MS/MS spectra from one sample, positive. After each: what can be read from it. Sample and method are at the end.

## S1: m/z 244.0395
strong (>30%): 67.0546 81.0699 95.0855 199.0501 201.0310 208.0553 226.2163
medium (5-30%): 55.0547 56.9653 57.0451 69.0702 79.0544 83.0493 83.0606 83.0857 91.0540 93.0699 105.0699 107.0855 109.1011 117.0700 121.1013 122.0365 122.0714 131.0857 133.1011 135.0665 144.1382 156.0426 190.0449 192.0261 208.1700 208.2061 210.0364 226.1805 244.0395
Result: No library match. No confident formula. Low-mass fragments fit 122.0714 C6H8N3+, 93.0699 C7H9+, 91.0540 C7H7+, 83.0606 C4H7N2+, 83.0493 C5H7O+, 81.0699 C6H9+, 79.0544 C6H7+, 69.0702 C5H9+, 67.0546 C5H7+. Possible markers: 91.0540 (benzyl or tropylium). Observed at 3.3 min.

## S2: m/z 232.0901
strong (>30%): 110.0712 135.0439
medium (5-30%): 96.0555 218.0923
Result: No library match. No confident formula. Low-mass fragments fit 96.0555 C4H6N3+. Observed at 3.3 min.

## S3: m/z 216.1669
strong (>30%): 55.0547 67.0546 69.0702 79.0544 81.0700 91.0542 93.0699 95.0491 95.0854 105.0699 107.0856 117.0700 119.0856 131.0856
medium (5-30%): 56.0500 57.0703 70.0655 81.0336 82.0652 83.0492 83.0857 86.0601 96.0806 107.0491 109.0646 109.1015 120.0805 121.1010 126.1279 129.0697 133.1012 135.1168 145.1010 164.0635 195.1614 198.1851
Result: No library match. No confident formula. Observed at 3.4 min.

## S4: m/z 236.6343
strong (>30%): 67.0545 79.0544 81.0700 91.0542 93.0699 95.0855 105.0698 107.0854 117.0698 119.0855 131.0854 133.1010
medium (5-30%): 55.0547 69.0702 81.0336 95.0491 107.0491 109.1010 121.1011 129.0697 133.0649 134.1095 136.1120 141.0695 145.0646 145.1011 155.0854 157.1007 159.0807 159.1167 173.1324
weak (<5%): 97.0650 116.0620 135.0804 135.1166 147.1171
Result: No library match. No confident formula. Observed at 3.5 min.

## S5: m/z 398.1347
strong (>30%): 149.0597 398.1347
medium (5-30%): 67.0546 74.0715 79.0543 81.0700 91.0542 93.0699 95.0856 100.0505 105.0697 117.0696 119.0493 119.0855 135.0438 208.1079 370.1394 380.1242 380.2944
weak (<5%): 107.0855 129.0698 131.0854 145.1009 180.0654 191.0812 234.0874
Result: Best ion formula, uncertain: C20H20N3O6+. Estimated probability 0.70. Observed at 3.5 min.
Peaks:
  398.1347: C20H20N3O6+ (precursor)
  380.1242: C20H18N3O5+
  370.1394: C19H20N3O5+
  234.0874: C11H12N3O3+
  208.1079: C10H14N3O2+
  180.0654: C9H10NO3+
  149.0597: C9H9O2+
  135.0438: C8H7O2+
  131.0854: C10H11+
  119.0855: C9H11+
  119.0493: C8H7O+
  117.0696: C9H9+
  107.0855: C8H11+
  105.0697: C8H9+
  100.0505: C3H6N3O+
  95.0856: C7H11+
  93.0699: C7H9+
  91.0542: C7H7+
  81.0700: C6H9+
  79.0543: C6H7+
  67.0546: C5H7+

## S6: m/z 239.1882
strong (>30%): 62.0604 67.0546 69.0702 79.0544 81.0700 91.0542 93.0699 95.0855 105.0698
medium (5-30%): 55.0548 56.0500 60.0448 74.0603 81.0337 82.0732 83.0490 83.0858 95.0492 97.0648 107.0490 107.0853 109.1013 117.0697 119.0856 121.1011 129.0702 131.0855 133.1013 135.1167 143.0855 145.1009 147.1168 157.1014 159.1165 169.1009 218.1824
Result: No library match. No confident formula. Low-mass fragments fit 74.0603 C3H8NO+, 62.0604 C2H8NO+, 60.0448 C2H6NO+. Observed at 3.6 min.

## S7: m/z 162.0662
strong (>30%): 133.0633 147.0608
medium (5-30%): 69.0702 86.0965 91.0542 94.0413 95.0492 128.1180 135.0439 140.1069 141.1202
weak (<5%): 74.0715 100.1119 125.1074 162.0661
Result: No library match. No confident formula. Low-mass fragments fit 95.0492 C6H7O+, 91.0542 C7H7+, 86.0965 C5H12N+, 69.0702 C5H9+. Observed at 3.6 min.

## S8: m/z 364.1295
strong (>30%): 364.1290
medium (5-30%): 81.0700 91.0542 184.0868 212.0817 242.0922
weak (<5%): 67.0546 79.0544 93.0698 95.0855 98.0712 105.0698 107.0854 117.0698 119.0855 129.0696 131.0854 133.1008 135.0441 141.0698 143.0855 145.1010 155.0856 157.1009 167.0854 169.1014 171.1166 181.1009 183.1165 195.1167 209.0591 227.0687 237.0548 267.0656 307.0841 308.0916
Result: Best ion formula, uncertain: C20H18N3O4+. This ion alone may not settle the call. Estimated probability 0.78. Observed at 3.6 min.
Peaks:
  364.1290: C20H18N3O4+ (precursor)
  308.0916: C18H14NO4+
  307.0841: C18H13NO4+•
  267.0656: C16H11O4+
  242.0922: C13H12N3O2+
  237.0548: C15H9O3+
  227.0687: C12H9N3O2+•
  212.0817: C12H10N3O+
  209.0591: C14H9O2+
  195.1167: C15H15+
  184.0868: C11H10N3+
  183.1165: C14H15+
  181.1009: C14H13+
  169.1014: C13H13+
  167.0854: C13H11+
  157.1009: C12H13+
  155.0856: C12H11+
  145.1010: C11H13+
  143.0855: C11H11+
  141.0698: C11H9+
  135.0441: C8H7O2+
  133.1008: C10H13+
  131.0854: C10H11+
  129.0696: C10H9+
  119.0855: C9H11+
  117.0698: C9H9+
  107.0854: C8H11+
  105.0698: C8H9+
  98.0712: C4H8N3+
  95.0855: C7H11+
  93.0698: C7H9+
  91.0542: C7H7+
  81.0700: C6H9+
  79.0544: C6H7+
  67.0546: C5H7+

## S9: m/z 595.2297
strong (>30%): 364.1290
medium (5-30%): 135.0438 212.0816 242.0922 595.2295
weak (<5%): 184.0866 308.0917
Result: Best ion formula, uncertain: C34H36NaO8+. This ion alone may not settle the call. Observed at 3.6 min.

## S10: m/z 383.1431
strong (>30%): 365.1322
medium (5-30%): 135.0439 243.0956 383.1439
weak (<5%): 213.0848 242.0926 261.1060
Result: Composition C20H20N3O5+; not identified further. The selected precursor is its M+1 isotope peak. Observed at 3.7 min.

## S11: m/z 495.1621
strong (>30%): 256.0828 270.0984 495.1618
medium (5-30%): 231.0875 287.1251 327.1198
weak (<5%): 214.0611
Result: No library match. No confident formula. Observed at 3.7 min.

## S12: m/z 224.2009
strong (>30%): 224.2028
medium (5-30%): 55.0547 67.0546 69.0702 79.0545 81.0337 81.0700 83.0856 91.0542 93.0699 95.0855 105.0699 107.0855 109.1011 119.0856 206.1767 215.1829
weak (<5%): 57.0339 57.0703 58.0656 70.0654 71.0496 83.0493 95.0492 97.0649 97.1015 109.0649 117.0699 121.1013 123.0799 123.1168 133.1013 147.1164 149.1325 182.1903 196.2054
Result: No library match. Ranked ion formulas (unconfirmed): C14H26NO+ (score 0.76, explains 80%). Assuming C14H26NO+: fragments: 196.2054 C13H26N+, 182.1903 C12H24N+, 149.1325 C11H17+, 147.1164 C11H15+, 123.1168 C9H15+, 123.0799 C8H11O+, 119.0856 C9H11+, 117.0699 C9H9+, 109.1011 C8H13+, 109.0649 C7H9O+, 107.0855 C8H11+, 105.0699 C8H9+, 97.1015 C7H13+, 97.0649 C6H9O+, 95.0855 C7H11+, 95.0492 C6H7O+, 93.0699 C7H9+, 91.0542 C7H7+, 83.0856 C6H11+, 83.0493 C5H7O+, 81.0700 C6H9+, 81.0337 C5H5O+, 79.0545 C6H7+, 71.0496 C4H7O+, 70.0654 C4H8N+, 69.0702 C5H9+, 67.0546 C5H7+, 58.0656 C3H8N+, 57.0703 C4H9+, 57.0339 C3H5O+, 55.0547 C4H7+. Observed at 3.7 min.

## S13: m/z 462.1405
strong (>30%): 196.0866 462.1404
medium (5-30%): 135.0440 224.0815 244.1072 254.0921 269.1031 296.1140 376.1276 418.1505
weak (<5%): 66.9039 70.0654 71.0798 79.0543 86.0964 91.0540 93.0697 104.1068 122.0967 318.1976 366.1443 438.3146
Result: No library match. No confident formula. Precursor loses CO2 to 418.1505. Low-mass fragments fit 122.0967 C8H12N+, 104.1068 C5H14NO+, 93.0697 C7H9+, 91.0540 C7H7+, 86.0964 C5H12N+, 79.0543 C6H7+, 70.0654 C4H8N+. Observed at 3.7 min.

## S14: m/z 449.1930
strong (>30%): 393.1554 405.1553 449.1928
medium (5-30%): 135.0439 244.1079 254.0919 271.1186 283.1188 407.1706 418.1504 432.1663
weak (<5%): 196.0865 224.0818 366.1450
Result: Ion C23H25N6O4+, likely [M+H]+ of C23H24N6O4; structure open. Estimated probability 0.83. Observed at 3.7 min.
Peaks:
  449.1928: C23H25N6O4+ (precursor)
  432.1663: C23H22N5O4+
  418.1504: C22H20N5O4+
  407.1706: C22H23N4O4+
  405.1553: C22H21N4O4+
  393.1554: C21H21N4O4+
  283.1188: C15H15N4O2+
  271.1186: C14H15N4O2+
  254.0919: C14H12N3O2+
  244.1079: C13H14N3O2+
  224.0818: C13H10N3O+
  196.0865: C12H10N3+
  135.0439: C8H7O2+

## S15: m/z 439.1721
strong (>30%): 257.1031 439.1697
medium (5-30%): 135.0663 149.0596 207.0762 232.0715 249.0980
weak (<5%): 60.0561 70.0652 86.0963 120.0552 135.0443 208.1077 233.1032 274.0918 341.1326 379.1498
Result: Best ion formula, uncertain: C21H23N6O5+. Estimated probability 0.60. Observed at 3.8 min.
Peaks:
  439.1697: C21H23N6O5+ (precursor)
  379.1498: C19H19N6O3+
  257.1031: C13H13N4O2+
  249.0980: C11H13N4O3+
  233.1032: C11H13N4O2+
  232.0715: C11H10N3O3+
  208.1077: C10H14N3O2+
  207.0762: C10H11N2O3+
  149.0596: C9H9O2+
  135.0663: C6H7N4+
  135.0443: C8H7O2+
  120.0552: C6H6N3+

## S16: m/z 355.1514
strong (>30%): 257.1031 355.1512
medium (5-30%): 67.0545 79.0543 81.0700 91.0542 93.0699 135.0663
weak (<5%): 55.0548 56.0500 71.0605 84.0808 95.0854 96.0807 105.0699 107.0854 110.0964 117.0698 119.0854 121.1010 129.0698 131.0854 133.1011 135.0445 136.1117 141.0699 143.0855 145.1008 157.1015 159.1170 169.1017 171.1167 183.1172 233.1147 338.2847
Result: Best ion formula, uncertain: C19H24NaO5+. This ion alone may not settle the call. Observed at 3.8 min.

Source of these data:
Source given for the study: environmental samples
MS platform: Q Exactive
Sample: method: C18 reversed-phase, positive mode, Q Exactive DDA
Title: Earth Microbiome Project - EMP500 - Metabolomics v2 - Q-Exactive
